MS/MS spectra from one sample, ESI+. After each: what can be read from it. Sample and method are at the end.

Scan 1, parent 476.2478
90.9771 [2255],
111.0456 [253],
130.1599 [595] C8H20N+,
155.0702 [2874],
160.1628 [228],
173.0828 [273],
200.2371 [10000] C13H30N+,
201.2436 [1918],
217.1084 [385],
367.7527 [204],
389.1899 [271],
425.8348 [229],
433.2161 [1014]
Best ion formula, uncertain: C22H38NO10+. This ion alone may not settle the call. It comes off at 652 s.

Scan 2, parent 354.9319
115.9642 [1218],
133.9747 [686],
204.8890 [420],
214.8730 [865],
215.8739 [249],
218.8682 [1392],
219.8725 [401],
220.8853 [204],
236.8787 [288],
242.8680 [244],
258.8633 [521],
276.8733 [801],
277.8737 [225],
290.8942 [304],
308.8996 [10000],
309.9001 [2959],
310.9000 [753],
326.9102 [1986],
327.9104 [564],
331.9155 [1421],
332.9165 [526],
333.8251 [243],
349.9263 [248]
Reads as inorganic or metal-containing ion. It comes off at 653 s.

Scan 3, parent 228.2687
85.1026 [51],
116.1436 [2344] C7H18N+,
116.9518 [141],
117.1484 [178],
117.9600 [86],
118.9676 [229],
119.9753 [619],
121.9728 [97],
134.9623 [126],
141.9833 [79],
142.9917 [75],
144.1768 [52],
148.0889 [65],
163.9649 [542],
165.9648 [101],
181.9780 [76],
228.2684 [10000] C15H34N+ (precursor)
Ion formula C15H34N+; adduct and structure open. Likely class: Organonitrogen compounds. This scan alone may not settle the call. It comes off at 653 s.

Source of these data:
Organism: Homo sapiens
Acquired on: Q Exactive
Study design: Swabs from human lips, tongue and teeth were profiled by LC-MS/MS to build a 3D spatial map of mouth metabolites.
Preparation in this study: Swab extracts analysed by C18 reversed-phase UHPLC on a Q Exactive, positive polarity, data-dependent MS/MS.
Material: mouth swab
Method: C18 RP-UHPLC, Q Exactive, positive mode
Project: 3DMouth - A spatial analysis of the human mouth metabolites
